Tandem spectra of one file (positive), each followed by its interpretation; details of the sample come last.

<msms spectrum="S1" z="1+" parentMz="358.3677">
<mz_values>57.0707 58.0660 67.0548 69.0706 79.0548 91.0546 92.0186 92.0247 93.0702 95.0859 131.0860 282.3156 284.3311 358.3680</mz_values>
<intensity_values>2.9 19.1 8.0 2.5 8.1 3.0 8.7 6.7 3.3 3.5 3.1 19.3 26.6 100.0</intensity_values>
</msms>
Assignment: Ion formula probably C22H48NO2+. It comes off at 691 s.
Fragment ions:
- 57.0707 = C4H9+
- 58.0660 = C3H8N+
- 67.0548 = C5H7+
- 69.0706 = C5H9+
- 79.0548 = C6H7+
- 93.0702 = C7H9+
- 95.0859 = C7H11+
- 282.3156 = C19H40N+ (C3H8O2 lost)
- 358.3680 = C22H48NO2+ (precursor)

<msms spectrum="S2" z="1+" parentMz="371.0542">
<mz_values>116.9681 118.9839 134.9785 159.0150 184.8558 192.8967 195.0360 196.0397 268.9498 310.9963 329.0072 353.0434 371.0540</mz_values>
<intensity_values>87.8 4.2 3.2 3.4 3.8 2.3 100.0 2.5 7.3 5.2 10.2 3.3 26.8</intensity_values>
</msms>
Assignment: Reads as metal adduct ion. It comes off at 687 s.

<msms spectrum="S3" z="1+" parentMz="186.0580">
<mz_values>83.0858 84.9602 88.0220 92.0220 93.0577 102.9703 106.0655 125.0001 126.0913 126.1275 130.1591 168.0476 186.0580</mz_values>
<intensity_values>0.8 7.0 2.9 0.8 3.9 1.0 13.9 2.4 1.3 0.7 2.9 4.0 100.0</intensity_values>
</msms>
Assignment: Ion formula probably C8H12NO2S+. It comes off at 688 s.
Fragment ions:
- 83.0858 = C6H11+
- 88.0220 = C3H6NS+ (C5H6O2 lost)
- 93.0577 = C6H7N+•
- 106.0655 = C7H8N+ (CH4O2S lost)
- 126.0913 = C7H12NO+ (COS lost)
- 168.0476 = C8H10NOS+ (H2O lost)
- 186.0580 = C8H12NO2S+ (precursor)

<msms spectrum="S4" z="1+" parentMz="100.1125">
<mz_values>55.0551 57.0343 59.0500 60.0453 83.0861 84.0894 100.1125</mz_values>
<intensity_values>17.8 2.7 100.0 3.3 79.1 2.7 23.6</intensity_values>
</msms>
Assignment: Ion formula C6H14N+; adduct and structure open. It comes off at 689 s.

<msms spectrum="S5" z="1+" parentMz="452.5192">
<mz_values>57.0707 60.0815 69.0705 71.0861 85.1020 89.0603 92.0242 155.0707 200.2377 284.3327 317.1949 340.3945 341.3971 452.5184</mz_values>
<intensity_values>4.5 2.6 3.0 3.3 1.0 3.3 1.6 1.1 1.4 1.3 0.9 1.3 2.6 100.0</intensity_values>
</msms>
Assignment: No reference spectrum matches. No formula scored well. Fragments with one fitting formula: 155.0707 C8H11O3+, 92.0242 C4H2N3+, 89.0603 C4H9O2+, 71.0861 C5H11+, 69.0705 C5H9+, 60.0815 C3H10N+. Possible markers: 89.0603 (polyethylene glycol unit). It comes off at 689 s.

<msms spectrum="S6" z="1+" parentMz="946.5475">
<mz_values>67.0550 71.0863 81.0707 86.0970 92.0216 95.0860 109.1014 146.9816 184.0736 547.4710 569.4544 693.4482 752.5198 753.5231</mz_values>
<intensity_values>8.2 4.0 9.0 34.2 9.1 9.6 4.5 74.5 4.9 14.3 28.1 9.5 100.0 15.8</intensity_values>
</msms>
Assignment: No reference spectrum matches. No formula scored well. Fragments with one fitting formula: 95.0860 C7H11+, 86.0970 C5H12N+, 81.0707 C6H9+, 67.0550 C5H7+. It comes off at 691 s.

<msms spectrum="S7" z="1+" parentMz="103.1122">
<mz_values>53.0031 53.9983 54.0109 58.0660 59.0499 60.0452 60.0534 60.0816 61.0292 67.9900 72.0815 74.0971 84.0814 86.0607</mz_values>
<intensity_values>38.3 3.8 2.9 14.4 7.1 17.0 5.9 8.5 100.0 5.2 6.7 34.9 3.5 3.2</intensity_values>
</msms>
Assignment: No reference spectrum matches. No formula scored well. Fragments with one fitting formula: 74.0971 C4H12N+, 72.0815 C4H10N+. It comes off at 689 s.

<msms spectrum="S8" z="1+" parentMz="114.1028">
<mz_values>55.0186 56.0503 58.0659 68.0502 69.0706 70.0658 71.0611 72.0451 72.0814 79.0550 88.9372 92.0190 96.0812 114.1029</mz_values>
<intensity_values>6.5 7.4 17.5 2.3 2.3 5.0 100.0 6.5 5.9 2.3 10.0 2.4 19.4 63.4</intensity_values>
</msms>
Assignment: C5H12N3+; most likely C5H11N3 as [M+H]+. No structure assigned. It comes off at 693 s.
Fragment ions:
- 56.0503 = C3H6N+ (C2H6N2 lost)
- 58.0659 = C3H8N+ (C2H4N2 lost)
- 70.0658 = C4H8N+ (CH4N2 lost)
- 71.0611 = C3H7N2+ (C2H5N lost)
- 72.0814 = C4H10N+ (CH2N2 lost)
- 114.1029 = C5H12N3+ (precursor)

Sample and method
Organism: Homo sapiens
Mass spectrometer: Q-Exactive MS
Study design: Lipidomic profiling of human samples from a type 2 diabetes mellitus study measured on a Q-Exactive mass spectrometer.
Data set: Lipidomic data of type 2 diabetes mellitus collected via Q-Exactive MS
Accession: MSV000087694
